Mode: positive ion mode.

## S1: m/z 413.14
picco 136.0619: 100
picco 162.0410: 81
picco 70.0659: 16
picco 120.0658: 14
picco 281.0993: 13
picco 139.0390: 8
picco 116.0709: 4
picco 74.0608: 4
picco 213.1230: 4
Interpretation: Small ions: 139.0390 C7H7O3+, 136.0619 C5H6N5+, 120.0658 C4H10NO3+. Possible markers: 136.0619 (protonated adenine). RT = 64 s

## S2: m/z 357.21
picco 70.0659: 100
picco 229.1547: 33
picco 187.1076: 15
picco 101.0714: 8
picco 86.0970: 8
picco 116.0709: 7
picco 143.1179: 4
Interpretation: Small ions: 116.0709 C5H10NO2+, 101.0714 C4H9N2O+, 86.0970 C5H12N+. RT = 64 s

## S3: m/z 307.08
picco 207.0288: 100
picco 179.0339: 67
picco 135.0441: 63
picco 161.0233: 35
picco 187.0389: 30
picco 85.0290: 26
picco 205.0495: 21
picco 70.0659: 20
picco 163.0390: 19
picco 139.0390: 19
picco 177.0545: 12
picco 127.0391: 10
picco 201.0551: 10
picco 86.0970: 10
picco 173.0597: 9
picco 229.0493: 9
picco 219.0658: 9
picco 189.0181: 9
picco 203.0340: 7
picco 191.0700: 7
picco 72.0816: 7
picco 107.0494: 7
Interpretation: Small ions: 139.0390 C7H7O3+, 127.0391 C6H7O3+, 107.0494 C7H7O+, 86.0970 C5H12N+, 85.0290 C4H5O2+. RT = 65 s

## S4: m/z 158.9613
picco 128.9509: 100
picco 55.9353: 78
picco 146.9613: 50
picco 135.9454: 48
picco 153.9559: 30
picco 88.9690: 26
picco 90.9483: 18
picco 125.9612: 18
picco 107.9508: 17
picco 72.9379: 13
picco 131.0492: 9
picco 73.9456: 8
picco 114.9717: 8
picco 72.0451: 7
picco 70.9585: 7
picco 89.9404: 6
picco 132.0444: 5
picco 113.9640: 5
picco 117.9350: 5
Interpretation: Likely inorganic or metal-containing ion. RT = 65 s

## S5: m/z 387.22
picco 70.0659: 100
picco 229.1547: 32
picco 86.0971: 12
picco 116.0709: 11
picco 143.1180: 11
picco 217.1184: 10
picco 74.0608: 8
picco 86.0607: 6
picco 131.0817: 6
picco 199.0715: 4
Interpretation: Small ions: 143.1180 C7H15N2O+, 116.0709 C5H10NO2+, 86.0971 C5H12N+, 86.0607 C4H8NO+, 74.0608 C3H8NO+. RT = 66 s

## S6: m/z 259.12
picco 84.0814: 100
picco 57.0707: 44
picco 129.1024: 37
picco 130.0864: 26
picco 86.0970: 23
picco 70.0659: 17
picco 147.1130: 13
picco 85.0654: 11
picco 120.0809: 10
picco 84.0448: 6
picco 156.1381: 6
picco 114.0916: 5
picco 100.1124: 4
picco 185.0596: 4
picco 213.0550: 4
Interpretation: Small ions: 147.1130 C6H15N2O2+, 130.0864 C6H12NO2+, 129.1024 C6H13N2O+, 86.0970 C5H12N+, 84.0814 C5H10N+. Possible markers: 86.0970 (leucine or isoleucine immonium), 84.0814 (lysine or pipecolate immonium). RT = 69 s

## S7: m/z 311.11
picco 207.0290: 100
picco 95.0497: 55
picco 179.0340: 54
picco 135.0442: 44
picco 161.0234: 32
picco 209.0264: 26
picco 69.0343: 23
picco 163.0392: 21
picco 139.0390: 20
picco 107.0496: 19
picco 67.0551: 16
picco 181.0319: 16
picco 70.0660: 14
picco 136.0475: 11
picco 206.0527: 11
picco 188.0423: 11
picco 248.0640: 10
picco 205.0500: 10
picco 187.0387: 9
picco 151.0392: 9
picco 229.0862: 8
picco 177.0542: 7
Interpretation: Small ions: 139.0390 C7H7O3+, 107.0496 C7H7O+, 95.0497 C6H7O+. RT = 70 s

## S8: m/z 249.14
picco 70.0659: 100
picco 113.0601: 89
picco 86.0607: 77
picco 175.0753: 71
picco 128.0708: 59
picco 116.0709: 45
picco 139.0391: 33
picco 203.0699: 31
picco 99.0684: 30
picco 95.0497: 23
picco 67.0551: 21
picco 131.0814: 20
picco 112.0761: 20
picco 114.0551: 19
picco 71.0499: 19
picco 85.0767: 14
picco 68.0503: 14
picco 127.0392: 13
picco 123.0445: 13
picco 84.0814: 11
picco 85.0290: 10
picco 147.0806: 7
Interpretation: Small ions: 128.0708 C6H10NO2+, 116.0709 C5H10NO2+, 114.0551 C5H8NO2+, 112.0761 C6H10NO+, 86.0607 C4H8NO+. RT = 72 s

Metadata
Organism or sample type: Penicillium sp.
Acquired on: Q-Exactive Plus
Preparation in this study: Q-Exactive Plus, data-dependent MS2, positive mode.
Method: Q-Exactive Plus, ddMS2, positive mode
Medium: potato dextrose broth, SPE-depleted
Dataset: Penicillium sp SPE DepletedMedia
MassIVE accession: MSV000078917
